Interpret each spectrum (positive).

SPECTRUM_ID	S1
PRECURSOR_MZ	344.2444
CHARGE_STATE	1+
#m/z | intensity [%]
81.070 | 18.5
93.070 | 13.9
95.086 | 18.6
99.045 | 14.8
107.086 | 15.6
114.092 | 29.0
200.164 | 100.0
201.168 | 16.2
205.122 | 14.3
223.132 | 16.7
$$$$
Ion formula probably C18H34NO5+. This scan alone may not settle the call. Elutes at 3.7 min.
Annotated peaks: 81.070 C6H9+; 93.070 C7H9+; 95.086 C7H11+; 99.045 C5H7O2+; 107.086 C8H11+; 200.164 C11H22NO2+

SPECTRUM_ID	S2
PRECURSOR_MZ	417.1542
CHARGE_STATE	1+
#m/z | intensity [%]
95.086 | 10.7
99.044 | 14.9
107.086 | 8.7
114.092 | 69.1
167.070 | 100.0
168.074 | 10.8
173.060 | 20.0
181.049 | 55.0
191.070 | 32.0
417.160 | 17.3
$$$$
Composition C22H25O8+; not identified further. This scan alone may not settle the call. Elutes at 3.7 min.
Annotated peaks: 95.086 C7H11+; 99.044 C5H7O2+; 107.086 C8H11+; 167.070 C9H11O3+; 173.060 C11H9O2+; 181.049 C9H9O4+; 191.070 C11H11O3+; 417.160 precursor

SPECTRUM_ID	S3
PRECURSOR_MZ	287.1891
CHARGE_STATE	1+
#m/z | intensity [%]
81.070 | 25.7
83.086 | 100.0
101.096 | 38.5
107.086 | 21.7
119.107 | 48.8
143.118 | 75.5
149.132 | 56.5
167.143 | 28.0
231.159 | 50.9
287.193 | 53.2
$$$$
Fragments with one fitting formula: 149.132 C11H17+, 107.086 C8H11+, 101.096 C6H13O+, 83.086 C6H11+, 81.070 C6H9+. Formula: undetermined. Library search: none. Elutes at 3.7 min.

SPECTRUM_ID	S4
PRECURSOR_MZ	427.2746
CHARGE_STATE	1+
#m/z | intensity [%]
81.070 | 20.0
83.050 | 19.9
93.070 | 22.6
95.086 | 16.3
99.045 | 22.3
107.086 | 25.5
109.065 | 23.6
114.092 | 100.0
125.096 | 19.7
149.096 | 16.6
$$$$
Fragments with one fitting formula: 125.096 C8H13O+, 114.092 C6H12NO+, 109.065 C7H9O+, 107.086 C8H11+, 99.045 C5H7O2+, 95.086 C7H11+, 93.070 C7H9+, 83.050 C5H7O+, 81.070 C6H9+. Formula: undetermined. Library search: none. Elutes at 3.7 min.

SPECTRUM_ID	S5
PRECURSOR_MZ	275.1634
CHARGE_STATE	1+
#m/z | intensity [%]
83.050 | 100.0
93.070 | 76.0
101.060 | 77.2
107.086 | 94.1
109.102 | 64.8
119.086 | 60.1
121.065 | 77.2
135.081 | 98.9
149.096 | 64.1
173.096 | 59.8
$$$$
Fragments with one fitting formula: 121.065 C8H9O+, 119.086 C9H11+, 109.102 C8H13+, 107.086 C8H11+, 101.060 C5H9O2+, 93.070 C7H9+, 83.050 C5H7O+. Formula: undetermined. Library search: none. Elutes at 3.7 min.

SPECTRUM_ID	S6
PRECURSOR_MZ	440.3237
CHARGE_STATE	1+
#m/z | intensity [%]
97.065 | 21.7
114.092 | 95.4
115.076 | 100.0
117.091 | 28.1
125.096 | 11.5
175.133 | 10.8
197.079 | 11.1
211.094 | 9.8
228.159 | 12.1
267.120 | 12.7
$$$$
Ion formula probably C21H46NO8+. Elutes at 3.7 min.
Annotated peaks: 97.065 C6H9O+; 115.076 C6H11O2+; 117.091 C6H13O2+; 125.096 C8H13O+; 175.133 C9H19O3+; 228.159 C12H22NO3+

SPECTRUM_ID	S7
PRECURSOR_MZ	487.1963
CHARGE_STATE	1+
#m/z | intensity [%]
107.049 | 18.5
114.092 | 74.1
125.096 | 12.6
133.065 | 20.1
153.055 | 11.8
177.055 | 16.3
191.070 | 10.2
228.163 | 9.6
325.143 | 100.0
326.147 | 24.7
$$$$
Ion formula probably C26H31O9+. Elutes at 3.7 min.
Annotated peaks: 107.049 C7H7O+; 125.096 C8H13O+; 133.065 C9H9O+; 153.055 C8H9O3+; 177.055 C10H9O3+; 191.070 C11H11O3+; 325.143 C20H21O4+

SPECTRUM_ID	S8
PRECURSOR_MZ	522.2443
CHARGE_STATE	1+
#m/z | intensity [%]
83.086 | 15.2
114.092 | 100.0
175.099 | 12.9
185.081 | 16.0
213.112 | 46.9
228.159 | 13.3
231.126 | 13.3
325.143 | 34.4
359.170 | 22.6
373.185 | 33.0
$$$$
Fragments with one fitting formula: 114.092 C6H12NO+, 83.086 C6H11+. Ranked ion formulas (unconfirmed): C25H36N3O9+, score 0.21. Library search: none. Elutes at 3.7 min.

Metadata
Source given for the study: environmental samples
Acquired on: Q Exactive
Study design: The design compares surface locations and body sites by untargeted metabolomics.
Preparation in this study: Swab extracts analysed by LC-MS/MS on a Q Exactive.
Run details: material: car surface swab
Project: MS Human habitat Group 3
Tags: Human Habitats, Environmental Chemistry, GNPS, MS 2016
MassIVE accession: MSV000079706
